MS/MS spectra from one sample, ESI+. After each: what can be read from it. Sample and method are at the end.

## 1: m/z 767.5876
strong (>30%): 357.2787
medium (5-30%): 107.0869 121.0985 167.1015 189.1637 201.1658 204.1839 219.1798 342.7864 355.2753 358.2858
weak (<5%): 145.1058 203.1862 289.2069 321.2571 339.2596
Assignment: Likely CC(CCC(=O)O)C1CCC2C3C(O)CC4CC(OC(=O)CCC(C)C5CCC6C7CCC8CC(O)CCC8(C)C7CC(O)C56C)CCC4(C)C3CCC12C or a close isomer (C48H78O7, [M+H]+). Class: Steroids and steroid derivatives. (p = 0.87). RT = 9.5 min.
Possible structures for C48H78O7 [M+H]+ (probability): CC(CCC(=O)OC1CCC2(C)C(C1)CC(O)C1C2CCC2(C)C(C(C)CCC(=O)O)CCC12)C1CCC2C3C(O)CC4CC(O)CCC4(C)C3CCC12C, p=14%; CC(CCC(=O)O)C1CCC2C3C(O)CC4CC(OC(=O)CCC(C)C5CCC6C7CCC8CC(O)CCC8(C)C7CC(O)C56C)CCC4(C)C3CCC12C, p=4%; CC(CCC(=O)OC1CCC2(C)C(CCC3C2CC(O)C2(C)C(C(C)CCC(=O)O)CCC32)C1)C1CCC2C3CCC4CC(O)CCC4(C)C3CC(O)C12C, p=4%; CC(CCC(=O)OC1CCC2(C)C(CCC3C2CC(O)C2(C)C(C(C)CCC(=O)O)CCC32)C1)C1CCC2C3C(O)CC4CC(O)CCC4(C)C3CCC12C, p=3%; none of these, p=75%

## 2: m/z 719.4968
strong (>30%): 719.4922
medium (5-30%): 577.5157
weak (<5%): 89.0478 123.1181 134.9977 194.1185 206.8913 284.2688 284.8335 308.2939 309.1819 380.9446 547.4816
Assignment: Best ion formula, uncertain: C36H72NaO12+. This scan alone may not settle the call. RT = 8.5 min

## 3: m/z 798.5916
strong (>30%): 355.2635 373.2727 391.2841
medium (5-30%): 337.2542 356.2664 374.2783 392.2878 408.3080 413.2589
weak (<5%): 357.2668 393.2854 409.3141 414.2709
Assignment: Best ion formula, uncertain: C48H80NO8+. Another ion of the same compound would help confirm this. (p = 0.87). RT = 5.7 min

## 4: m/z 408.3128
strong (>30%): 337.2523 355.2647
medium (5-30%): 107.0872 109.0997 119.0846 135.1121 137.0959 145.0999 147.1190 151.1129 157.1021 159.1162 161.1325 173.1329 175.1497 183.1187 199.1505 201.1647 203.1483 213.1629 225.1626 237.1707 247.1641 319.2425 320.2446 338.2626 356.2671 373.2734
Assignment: Losses from the precursor: H2O + NH3 to 373.2734. Fragments: 355.2647 C24H35O2+, 337.2523 C24H33O+, 159.1162 C12H15+. Likely 7alpha-hydroxy-3-oxo-5beta-cholan-24-oate, CC(CCC(=O)O)C1CCC2C3C(O)CC4CC(=O)CCC4(C)C3CCC12C or a close isomer (C24H38O4, [M+NH4]+). Class: Steroids and steroid derivatives. (p = 0.83). RT = 5.7 min.
Possible structures for C24H38O4 [M+NH4]+ (probability): 7alpha-hydroxy-3-oxo-5beta-cholan-24-oate, CC(CCC(=O)O)C1CCC2C3C(O)CC4CC(=O)CCC4(C)C3CCC12C, p=39%; 12alpha-hydroxy-3-oxo-5beta-cholan-24-oate, CC(CCC(=O)O)C1CCC2C3CCC4CC(=O)CCC4(C)C3CC(O)C12C, p=21%; CC(CCC(=O)O)C1CCC2C3CC(=O)C4CC(O)CCC4(C)C3CCC12C, p=7%; 3beta-Hydroxy-11-oxo-5beta-cholan-24-oic Acid, CC(CCC(=O)O)C1CCC2C3CCC4CC(O)CCC4(C)C3C(=O)CC12C, p=4%; 1alpha-Hydroxy-3-oxo-5beta-cholan-24-oic Acid, CC(CCC(=O)O)C1CCC2C3CCC4CC(=O)CC(O)C4(C)C3CCC12C, p=4%; none of these, p=25%

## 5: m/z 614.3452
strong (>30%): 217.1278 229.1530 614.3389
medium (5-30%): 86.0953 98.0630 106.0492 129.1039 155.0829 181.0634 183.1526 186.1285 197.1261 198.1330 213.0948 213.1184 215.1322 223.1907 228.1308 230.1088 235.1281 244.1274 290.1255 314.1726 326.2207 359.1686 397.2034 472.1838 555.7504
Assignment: Low-mass fragments fit 129.1039 C6H13N2O+, 106.0492 C3H8NO3+, 86.0953 C5H12N+. RT = 3.3 min

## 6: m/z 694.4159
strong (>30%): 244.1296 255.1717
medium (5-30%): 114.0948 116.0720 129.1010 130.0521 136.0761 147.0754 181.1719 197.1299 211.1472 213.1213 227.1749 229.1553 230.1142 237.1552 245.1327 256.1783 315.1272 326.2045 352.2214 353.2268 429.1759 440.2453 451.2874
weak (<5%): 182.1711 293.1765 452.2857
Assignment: Peaks explained: 237.1552 C8H21N4O4+, 229.1553 C11H21N2O3+, 227.1749 C12H23N2O2+, 147.0754 C5H11N2O3+. Likely formula C33H55N7O9 ([M+H]+, ion C33H56N7O9+). (p = 0.72). RT = 3.6 min

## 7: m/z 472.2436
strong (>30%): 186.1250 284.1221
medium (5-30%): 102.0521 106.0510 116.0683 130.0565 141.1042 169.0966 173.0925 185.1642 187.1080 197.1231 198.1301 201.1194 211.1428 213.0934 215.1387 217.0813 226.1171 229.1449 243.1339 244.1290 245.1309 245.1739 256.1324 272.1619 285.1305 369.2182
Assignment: Best ion formula, uncertain: C25H34N3O6+. This spectrum alone may not be enough to confirm it. (p = 0.60). RT = 3.0 min

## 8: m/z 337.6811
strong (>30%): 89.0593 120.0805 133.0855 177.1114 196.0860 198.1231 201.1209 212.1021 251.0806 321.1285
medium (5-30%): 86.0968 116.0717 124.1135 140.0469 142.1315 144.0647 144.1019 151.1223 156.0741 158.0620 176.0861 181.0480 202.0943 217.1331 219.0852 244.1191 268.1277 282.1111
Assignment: Low-mass fragments fit 124.1135 C8H14N+, 116.0717 C5H10NO2+, 89.0593 C4H9O2+, 86.0968 C5H12N+. RT = 3.4 min

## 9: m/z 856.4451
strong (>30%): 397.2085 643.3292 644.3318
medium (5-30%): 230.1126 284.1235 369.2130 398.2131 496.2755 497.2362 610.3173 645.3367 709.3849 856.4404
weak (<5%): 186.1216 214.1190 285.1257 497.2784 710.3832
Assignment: Likely formula C37H61N9O14 ([M+H]+, ion C37H62N9O14+). Class: Carboxylic acids and derivatives. (p = 0.85). RT = 3.1 min.
Possible structures for C37H61N9O14 [M+H]+ (probability): CCC(C)C(NC(=O)C(CCC(=O)O)NC(=O)CNC(=O)C1CCCN1C(=O)C(NC(=O)C(N)CC(N)=O)C(C)C)C(=O)NC(C(=O)NC(CCC(=O)O)C(=O)O)C(C)C (in silico), p=7%; CC(C)CC(NC(=O)C(CCC(=O)O)NC(=O)CNC(=O)C1CCCN1C(=O)C(NC(=O)C(N)CC(N)=O)C(C)C)C(=O)NC(C(=O)NC(CCC(=O)O)C(=O)O)C(C)C (in silico), p=4%; none of these, p=89%

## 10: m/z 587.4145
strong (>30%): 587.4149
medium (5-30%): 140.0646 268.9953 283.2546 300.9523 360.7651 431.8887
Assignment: Composition C30H60NaO9+; not identified further. Another ion of the same compound would help confirm this. RT = 8.6 min

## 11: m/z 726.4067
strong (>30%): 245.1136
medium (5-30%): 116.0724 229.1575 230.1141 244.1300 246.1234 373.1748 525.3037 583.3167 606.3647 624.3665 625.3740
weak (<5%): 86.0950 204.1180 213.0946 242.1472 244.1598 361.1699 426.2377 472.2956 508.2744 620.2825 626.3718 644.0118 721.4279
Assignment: Low-mass fragments fit 116.0724 C5H10NO2+. RT = 4.1 min

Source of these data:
Mass spectrometer: maXis
Run details: setting: bioreactor; treatment: Chenodeoxycholic acid; time: 24 h
Dataset: Bile Acid Bioreactor Samples
